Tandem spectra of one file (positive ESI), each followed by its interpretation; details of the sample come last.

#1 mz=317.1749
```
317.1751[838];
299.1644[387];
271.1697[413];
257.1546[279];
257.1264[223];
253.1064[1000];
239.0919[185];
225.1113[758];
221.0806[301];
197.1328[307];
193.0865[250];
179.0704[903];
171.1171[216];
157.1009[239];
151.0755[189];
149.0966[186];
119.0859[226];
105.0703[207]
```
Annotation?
Ion formula C19H25O4+; adduct and structure open. It comes off at 8.1 min.
Peak assignments: 317.1751 precursor; 299.1644 C19H23O3+; 271.1697 C18H23O2+; 257.1546 C17H21O2+; 221.0806 C12H13O4+; 197.1328 C15H17+; 193.0865 C11H13O3+; 179.0704 C10H11O3+; 171.1171 C13H15+; 151.0755 C9H11O2+; 149.0966 C10H13O+; 119.0859 C9H11+; 105.0703 C8H9+

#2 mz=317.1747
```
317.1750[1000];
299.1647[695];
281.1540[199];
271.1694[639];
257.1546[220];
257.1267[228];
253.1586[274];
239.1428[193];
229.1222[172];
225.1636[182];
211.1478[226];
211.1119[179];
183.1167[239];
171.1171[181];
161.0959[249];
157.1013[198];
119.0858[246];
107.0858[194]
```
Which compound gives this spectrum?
Ion C19H25O4+, likely [M+H]+ of C19H24O4; structure open. It comes off at 8.2 min.
Peak assignments: 317.1750 precursor; 299.1647 C19H23O3+; 281.1540 C19H21O2+; 271.1694 C18H23O2+; 257.1546 C17H21O2+; 253.1586 C18H21O+; 239.1428 C17H19O+; 229.1222 C15H17O2+; 225.1636 C17H21+; 211.1478 C16H19+; 211.1119 C15H15O+; 183.1167 C14H15+; 171.1171 C13H15+; 161.0959 C11H13O+; 119.0858 C9H11+; 107.0858 C8H11+

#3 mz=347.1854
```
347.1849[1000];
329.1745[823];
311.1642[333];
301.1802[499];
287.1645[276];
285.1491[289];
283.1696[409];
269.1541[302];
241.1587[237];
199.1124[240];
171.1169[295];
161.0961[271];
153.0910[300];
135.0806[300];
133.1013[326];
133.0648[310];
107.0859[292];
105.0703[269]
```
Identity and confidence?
Ion formula C20H27O5+; adduct and structure open. It comes off at 8.2 min.
Peak assignments: 347.1849 precursor; 311.1642 C20H23O3+; 301.1802 C19H25O3+; 287.1645 C18H23O3+; 285.1491 C18H21O3+; 283.1696 C19H23O2+; 269.1541 C18H21O2+; 241.1587 C17H21O+; 199.1124 C14H15O+; 171.1169 C13H15+; 161.0961 C11H13O+; 153.0910 C9H13O2+; 135.0806 C9H11O+; 133.0648 C9H9O+; 107.0859 C8H11+; 105.0703 C8H9+

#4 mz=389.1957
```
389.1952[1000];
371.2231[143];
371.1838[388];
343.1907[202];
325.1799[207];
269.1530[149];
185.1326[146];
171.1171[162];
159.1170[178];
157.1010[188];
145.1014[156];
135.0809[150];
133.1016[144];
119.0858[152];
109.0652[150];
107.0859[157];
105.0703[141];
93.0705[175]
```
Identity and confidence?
Ion C22H29O6+, likely [M+H]+ of C22H28O6; structure open. It comes off at 8.3 min.
Peak assignments: 389.1952 precursor; 343.1907 C21H27O4+; 325.1799 C21H25O3+; 185.1326 C14H17+; 171.1171 C13H15+; 159.1170 C12H15+; 135.0809 C9H11O+; 119.0858 C9H11+; 109.0652 C7H9O+; 107.0859 C8H11+; 105.0703 C8H9+; 93.0705 C7H9+

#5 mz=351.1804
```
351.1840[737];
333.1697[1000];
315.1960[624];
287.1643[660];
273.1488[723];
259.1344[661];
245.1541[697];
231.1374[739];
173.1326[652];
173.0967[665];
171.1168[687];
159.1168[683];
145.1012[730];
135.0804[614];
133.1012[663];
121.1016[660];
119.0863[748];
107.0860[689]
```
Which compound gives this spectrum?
Ion C19H27O6+, likely [M+H]+ of C19H26O6; structure open. It comes off at 8.3 min.
Peak assignments: 351.1840 precursor; 287.1643 C18H23O3+; 273.1488 C17H21O3+; 259.1344 C16H19O3+; 245.1541 C16H21O2+; 173.1326 C13H17+; 171.1168 C13H15+; 159.1168 C12H15+; 135.0804 C9H11O+; 121.1016 C9H13+; 119.0863 C9H11+; 107.0860 C8H11+

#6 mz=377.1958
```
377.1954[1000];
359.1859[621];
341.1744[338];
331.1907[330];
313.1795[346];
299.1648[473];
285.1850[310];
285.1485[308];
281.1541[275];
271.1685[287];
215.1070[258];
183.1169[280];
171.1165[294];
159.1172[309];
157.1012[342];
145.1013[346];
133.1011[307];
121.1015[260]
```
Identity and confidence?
Ion C21H29O6+, likely [M+H]+ of C21H28O6; structure open. It comes off at 8.3 min.
Peak assignments: 377.1954 precursor; 359.1859 C21H27O5+; 331.1907 C20H27O4+; 299.1648 C19H23O3+; 285.1850 C19H25O2+; 285.1485 C18H21O3+; 281.1541 C19H21O2+; 215.1070 C14H15O2+; 183.1169 C14H15+; 171.1165 C13H15+; 159.1172 C12H15+; 121.1015 C9H13+

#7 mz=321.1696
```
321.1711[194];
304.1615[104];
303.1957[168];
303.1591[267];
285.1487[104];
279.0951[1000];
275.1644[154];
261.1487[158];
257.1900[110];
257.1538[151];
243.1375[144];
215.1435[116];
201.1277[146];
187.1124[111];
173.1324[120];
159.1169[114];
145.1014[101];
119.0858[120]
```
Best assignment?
Ion C18H25O5+, likely [M+H]+ of C18H24O5; structure open. It comes off at 8.3 min.
Peak assignments: 321.1711 precursor; 303.1591 C18H23O4+; 285.1487 C18H21O3+; 275.1644 C17H23O3+; 261.1487 C16H21O3+; 257.1538 C17H21O2+; 215.1435 C15H19O+; 201.1277 C14H17O+; 187.1124 C13H15O+; 173.1324 C13H17+; 159.1169 C12H15+; 119.0858 C9H11+

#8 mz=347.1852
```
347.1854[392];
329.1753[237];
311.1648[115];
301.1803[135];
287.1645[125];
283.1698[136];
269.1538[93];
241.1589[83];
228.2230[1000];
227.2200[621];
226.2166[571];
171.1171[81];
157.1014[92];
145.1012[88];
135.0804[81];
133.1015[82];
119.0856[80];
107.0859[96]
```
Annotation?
Ion formula C20H27O5+; adduct and structure open. Some main peaks are unassigned, so the spectrum may be mixed. It comes off at 8.3 min.

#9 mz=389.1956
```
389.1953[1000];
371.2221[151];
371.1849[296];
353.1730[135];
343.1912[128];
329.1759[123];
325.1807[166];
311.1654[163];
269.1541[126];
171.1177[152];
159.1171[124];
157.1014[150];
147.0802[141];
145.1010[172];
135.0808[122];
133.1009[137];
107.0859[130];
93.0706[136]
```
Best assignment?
Ion formula C22H29O6+; adduct and structure open. It comes off at 8.4 min.
Peak assignments: 389.1953 precursor; 343.1912 C21H27O4+; 329.1759 C20H25O4+; 325.1807 C21H25O3+; 311.1654 C20H23O3+; 269.1541 C18H21O2+; 171.1177 C13H15+; 159.1171 C12H15+; 147.0802 C10H11O+; 135.0808 C9H11O+; 107.0859 C8H11+; 93.0706 C7H9+

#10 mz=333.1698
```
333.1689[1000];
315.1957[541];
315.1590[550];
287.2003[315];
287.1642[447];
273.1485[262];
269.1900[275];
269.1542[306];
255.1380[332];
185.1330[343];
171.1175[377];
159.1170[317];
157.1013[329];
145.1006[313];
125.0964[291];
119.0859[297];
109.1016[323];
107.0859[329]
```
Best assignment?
Ion formula C19H25O5+; adduct and structure open. It comes off at 8.4 min.
Peak assignments: 333.1689 precursor; 287.1642 C18H23O3+; 273.1485 C17H21O3+; 269.1542 C18H21O2+; 255.1380 C17H19O2+; 185.1330 C14H17+; 171.1175 C13H15+; 159.1170 C12H15+; 125.0964 C8H13O+; 119.0859 C9H11+; 109.1016 C8H13+; 107.0859 C8H11+

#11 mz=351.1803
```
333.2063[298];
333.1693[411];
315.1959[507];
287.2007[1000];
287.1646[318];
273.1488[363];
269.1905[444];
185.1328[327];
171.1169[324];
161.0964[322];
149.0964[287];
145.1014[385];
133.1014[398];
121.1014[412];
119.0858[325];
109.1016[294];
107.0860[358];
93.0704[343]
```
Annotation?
Ion C19H27O6+, likely [M+H]+ of C19H26O6; structure open. It comes off at 8.4 min.
Peak assignments: 287.1646 C18H23O3+; 273.1488 C17H21O3+; 185.1328 C14H17+; 171.1169 C13H15+; 161.0964 C11H13O+; 149.0964 C10H13O+; 121.1014 C9H13+; 119.0858 C9H11+; 109.1016 C8H13+; 107.0860 C8H11+; 93.0704 C7H9+

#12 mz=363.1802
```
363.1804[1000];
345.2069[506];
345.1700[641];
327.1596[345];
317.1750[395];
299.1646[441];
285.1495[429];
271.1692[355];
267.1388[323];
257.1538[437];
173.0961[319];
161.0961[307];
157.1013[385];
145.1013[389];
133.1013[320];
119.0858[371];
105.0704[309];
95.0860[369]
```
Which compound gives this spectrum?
Ion C20H27O6+, likely [M+H]+ of C20H26O6; structure open. It comes off at 8.4 min.
Peak assignments: 363.1804 precursor; 345.1700 C20H25O5+; 327.1596 C20H23O4+; 317.1750 C19H25O4+; 299.1646 C19H23O3+; 285.1495 C18H21O3+; 271.1692 C18H23O2+; 267.1388 C18H19O2+; 257.1538 C17H21O2+; 161.0961 C11H13O+; 119.0858 C9H11+; 105.0704 C8H9+; 95.0860 C7H11+

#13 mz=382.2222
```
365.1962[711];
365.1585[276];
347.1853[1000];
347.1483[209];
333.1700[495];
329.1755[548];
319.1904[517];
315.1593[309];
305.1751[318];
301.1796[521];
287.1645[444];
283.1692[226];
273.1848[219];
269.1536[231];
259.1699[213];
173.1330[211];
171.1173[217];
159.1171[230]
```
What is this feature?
Ion C20H32NO6+, likely [M+NH4]+ of C20H28O6; structure open. It comes off at 8.4 min.
Peak assignments: 365.1962 C20H29O6+; 333.1700 C19H25O5+; 329.1755 C20H25O4+; 315.1593 C19H23O4+; 305.1751 C18H25O4+; 287.1645 C18H23O3+; 283.1692 C19H23O2+; 273.1848 C18H25O2+; 269.1536 C18H21O2+; 259.1699 C17H23O2+; 173.1330 C13H17+; 171.1173 C13H15+; 159.1171 C12H15+

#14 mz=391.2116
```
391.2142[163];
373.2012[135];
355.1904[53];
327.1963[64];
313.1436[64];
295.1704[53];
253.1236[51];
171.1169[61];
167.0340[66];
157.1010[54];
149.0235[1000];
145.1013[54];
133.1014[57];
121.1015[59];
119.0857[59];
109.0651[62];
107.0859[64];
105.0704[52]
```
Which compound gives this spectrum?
Ion formula C22H31O6+; adduct and structure open. This scan alone may not settle the call. It comes off at 8.5 min.
Peak assignments: 391.2142 precursor; 373.2012 C22H29O5+; 327.1963 C21H27O3+; 313.1436 C19H21O4+; 295.1704 C20H23O2+; 171.1169 C13H15+; 167.0340 C8H7O4+; 149.0235 C8H5O3+; 121.1015 C9H13+; 119.0857 C9H11+; 109.0651 C7H9O+; 107.0859 C8H11+; 105.0704 C8H9+

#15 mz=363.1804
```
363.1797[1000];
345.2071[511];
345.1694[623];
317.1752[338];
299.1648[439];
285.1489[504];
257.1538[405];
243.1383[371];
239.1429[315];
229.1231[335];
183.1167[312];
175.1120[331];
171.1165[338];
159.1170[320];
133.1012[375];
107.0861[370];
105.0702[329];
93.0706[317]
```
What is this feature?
Ion C20H27O6+, likely [M+H]+ of C20H26O6; structure open. It comes off at 8.5 min.
Peak assignments: 363.1797 precursor; 317.1752 C19H25O4+; 299.1648 C19H23O3+; 285.1489 C18H21O3+; 257.1538 C17H21O2+; 243.1383 C16H19O2+; 239.1429 C17H19O+; 229.1231 C15H17O2+; 183.1167 C14H15+; 175.1120 C12H15O+; 171.1165 C13H15+; 159.1170 C12H15+; 107.0861 C8H11+; 105.0702 C8H9+; 93.0706 C7H9+

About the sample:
Source given for the study: environmental samples
MS platform: Q Exactive
Study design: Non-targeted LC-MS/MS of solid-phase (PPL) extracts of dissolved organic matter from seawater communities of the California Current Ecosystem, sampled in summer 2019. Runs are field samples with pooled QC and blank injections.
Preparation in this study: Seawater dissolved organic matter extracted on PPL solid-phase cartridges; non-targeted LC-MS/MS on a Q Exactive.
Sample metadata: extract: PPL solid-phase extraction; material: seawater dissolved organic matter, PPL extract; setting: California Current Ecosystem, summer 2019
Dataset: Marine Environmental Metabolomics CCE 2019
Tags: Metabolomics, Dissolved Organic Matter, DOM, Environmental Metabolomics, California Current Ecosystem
